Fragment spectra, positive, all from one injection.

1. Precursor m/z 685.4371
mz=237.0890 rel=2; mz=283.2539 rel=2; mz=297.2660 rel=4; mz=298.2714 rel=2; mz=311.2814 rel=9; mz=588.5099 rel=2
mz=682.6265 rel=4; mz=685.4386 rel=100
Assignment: Tentative composition C37H67O7P2+. A better scan would help confirm this. Retention 7.2 min.

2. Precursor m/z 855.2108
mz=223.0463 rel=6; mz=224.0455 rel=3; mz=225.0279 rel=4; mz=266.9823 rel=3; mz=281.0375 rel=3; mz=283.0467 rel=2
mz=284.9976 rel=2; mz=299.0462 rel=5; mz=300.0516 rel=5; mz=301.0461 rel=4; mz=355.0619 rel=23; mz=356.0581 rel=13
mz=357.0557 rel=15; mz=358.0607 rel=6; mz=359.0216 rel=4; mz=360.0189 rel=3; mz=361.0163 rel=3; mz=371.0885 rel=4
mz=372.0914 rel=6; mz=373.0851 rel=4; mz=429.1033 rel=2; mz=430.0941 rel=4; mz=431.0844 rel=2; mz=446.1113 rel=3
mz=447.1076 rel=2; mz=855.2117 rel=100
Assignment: Tentative composition C42H40NaO18+. A better scan would help confirm this. Retention 7.7 min.
Fragment ions: 266.9823 C3H7O14+; 356.0581 C11H16O13+•; 359.0216 C11H12NaO12+; 361.0163 C14H10NaO10+; 371.0885 C21H16NaO5+; 429.1033 C18H21O12+; 446.1113 C27H19NaO5+•; 447.1076 C25H19O8+; 855.2117 precursor

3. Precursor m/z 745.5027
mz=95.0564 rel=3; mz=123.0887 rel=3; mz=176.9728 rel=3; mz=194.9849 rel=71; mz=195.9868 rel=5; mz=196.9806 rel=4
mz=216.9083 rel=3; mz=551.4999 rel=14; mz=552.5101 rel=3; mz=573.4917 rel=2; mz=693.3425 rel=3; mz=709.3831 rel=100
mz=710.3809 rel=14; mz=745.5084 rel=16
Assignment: Tentative composition C40H74O10P+. This spectrum alone may not be enough to confirm it. Much of the strong signal is not assigned to this ion. Retention 7.8 min.

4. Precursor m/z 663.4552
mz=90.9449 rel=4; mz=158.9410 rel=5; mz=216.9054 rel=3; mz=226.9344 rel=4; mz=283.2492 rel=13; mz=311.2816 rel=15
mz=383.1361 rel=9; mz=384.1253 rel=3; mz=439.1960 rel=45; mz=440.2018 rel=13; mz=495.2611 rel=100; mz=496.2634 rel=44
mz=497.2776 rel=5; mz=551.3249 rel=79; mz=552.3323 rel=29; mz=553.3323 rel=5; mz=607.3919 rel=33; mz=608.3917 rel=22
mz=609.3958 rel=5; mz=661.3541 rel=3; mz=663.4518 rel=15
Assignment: Ion formula C42H64O4P+; adduct and structure open. A better scan would help confirm this. Retention 8.3 min.

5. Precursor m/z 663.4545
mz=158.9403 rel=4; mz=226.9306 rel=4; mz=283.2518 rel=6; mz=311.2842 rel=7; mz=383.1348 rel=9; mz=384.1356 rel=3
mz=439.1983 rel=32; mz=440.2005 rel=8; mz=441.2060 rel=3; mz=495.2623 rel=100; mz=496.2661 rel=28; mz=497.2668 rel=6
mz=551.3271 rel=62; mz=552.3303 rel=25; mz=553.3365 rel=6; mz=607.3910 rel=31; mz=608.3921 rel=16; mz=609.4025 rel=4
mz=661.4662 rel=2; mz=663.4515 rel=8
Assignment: Ion formula C42H64O4P+; adduct and structure open. A better scan would help confirm this. Retention 8.3 min.

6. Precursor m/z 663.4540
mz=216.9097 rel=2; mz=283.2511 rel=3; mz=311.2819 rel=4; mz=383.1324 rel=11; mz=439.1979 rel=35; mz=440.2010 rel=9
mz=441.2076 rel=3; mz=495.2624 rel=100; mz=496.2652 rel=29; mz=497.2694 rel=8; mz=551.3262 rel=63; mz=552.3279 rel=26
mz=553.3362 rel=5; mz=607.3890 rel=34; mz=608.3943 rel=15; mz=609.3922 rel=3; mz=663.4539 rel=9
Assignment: Ion formula C42H64O4P+; adduct and structure open. A better scan would help confirm this. Retention 8.3 min.

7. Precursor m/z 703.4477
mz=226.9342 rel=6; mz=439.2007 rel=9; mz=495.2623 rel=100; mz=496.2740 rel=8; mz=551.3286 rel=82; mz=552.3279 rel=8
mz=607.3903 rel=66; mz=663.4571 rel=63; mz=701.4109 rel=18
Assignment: Tentative composition C42H65NaO5P+. Retention 8.4 min.
Fragment ions: 439.2007 C24H33NaO4P+; 495.2623 C28H41NaO4P+; 551.3286 C34H48O4P+

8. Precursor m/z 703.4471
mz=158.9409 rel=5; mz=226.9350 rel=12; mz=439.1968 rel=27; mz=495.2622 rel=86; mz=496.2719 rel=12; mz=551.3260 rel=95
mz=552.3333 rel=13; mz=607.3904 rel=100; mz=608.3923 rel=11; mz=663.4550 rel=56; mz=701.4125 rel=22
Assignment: Tentative composition C42H65NaO5P+. Retention 8.4 min.
Fragment ions: 495.2622 C28H41NaO4P+; 496.2719 C28H42NaO4P+•; 551.3260 C32H49NaO4P+; 552.3333 C32H50NaO4P+•; 663.4550 C42H64O4P+ (HNaO lost)

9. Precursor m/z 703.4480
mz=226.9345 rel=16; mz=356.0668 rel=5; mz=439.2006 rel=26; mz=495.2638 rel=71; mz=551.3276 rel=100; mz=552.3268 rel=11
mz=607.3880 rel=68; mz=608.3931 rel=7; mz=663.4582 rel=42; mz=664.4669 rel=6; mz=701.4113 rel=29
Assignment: Tentative composition C42H65NaO5P+. Retention 8.5 min.
Fragment ions: 439.2006 C24H33NaO4P+; 495.2638 C28H41NaO4P+; 607.3880 C36H57NaO4P+ (C6H8O lost)

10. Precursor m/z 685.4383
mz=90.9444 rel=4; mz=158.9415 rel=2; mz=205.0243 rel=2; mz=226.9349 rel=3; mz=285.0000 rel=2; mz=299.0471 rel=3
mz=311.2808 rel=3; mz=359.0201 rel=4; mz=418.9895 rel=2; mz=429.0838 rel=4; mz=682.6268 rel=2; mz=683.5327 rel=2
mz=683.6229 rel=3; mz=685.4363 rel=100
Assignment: Tentative composition C42H63NaO4P+. Another ion of the same compound would help confirm this. Retention 8.9 min.

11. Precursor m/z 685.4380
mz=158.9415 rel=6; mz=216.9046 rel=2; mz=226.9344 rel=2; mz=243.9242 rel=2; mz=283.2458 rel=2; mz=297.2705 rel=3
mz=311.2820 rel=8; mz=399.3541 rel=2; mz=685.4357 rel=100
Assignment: Tentative composition C42H63NaO4P+. Another ion of the same compound would help confirm this. Retention 8.9 min.

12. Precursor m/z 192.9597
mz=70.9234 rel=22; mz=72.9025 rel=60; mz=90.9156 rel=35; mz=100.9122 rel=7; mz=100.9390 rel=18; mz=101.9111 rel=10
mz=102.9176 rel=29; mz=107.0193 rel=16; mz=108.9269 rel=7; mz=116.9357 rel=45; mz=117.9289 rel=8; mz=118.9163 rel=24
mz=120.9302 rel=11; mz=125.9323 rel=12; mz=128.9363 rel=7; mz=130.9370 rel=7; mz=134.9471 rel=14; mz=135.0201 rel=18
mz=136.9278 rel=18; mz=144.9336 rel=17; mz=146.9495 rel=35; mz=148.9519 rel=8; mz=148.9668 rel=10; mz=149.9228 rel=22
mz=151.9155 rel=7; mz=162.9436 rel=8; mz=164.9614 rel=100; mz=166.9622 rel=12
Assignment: Reads as inorganic or metal-containing ion. Retention 9.4 min.

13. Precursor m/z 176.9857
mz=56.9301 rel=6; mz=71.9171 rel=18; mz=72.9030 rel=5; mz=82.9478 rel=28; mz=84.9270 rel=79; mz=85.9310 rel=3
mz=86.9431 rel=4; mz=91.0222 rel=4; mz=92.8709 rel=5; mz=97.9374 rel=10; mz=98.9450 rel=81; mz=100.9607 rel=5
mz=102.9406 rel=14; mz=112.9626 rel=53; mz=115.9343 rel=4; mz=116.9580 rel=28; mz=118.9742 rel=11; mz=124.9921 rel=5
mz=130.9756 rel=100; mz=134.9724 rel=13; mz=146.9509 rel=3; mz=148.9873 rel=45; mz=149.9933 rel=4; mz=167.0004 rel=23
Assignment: Reads as inorganic or metal-containing ion. Retention 9.5 min.

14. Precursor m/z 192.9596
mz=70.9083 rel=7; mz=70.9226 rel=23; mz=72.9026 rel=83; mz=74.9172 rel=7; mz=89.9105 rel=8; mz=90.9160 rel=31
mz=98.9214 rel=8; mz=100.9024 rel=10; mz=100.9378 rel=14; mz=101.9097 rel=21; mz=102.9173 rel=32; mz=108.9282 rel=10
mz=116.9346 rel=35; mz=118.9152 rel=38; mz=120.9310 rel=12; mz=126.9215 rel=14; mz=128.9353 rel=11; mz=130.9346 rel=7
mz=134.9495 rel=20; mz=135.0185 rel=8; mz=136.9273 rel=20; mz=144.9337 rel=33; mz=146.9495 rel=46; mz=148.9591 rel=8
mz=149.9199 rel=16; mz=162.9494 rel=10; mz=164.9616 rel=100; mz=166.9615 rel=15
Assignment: Reads as inorganic or metal-containing ion. Retention 9.5 min.

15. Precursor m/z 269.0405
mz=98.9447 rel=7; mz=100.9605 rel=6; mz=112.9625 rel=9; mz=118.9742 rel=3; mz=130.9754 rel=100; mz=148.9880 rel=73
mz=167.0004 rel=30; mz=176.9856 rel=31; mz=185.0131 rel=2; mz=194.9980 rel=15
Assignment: Reads as inorganic or metal-containing ion. Retention 9.5 min.

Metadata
Organism or sample type: Staphylococcus sp.
Mass spectrometer: impact HD
Material: culture extract of skin isolate
Medium: TSB
Setting: human skin isolate
Extract: SPE HLB, 100% MeOH elution
Dataset: Human Skin Microbiome Isolates
Keywords: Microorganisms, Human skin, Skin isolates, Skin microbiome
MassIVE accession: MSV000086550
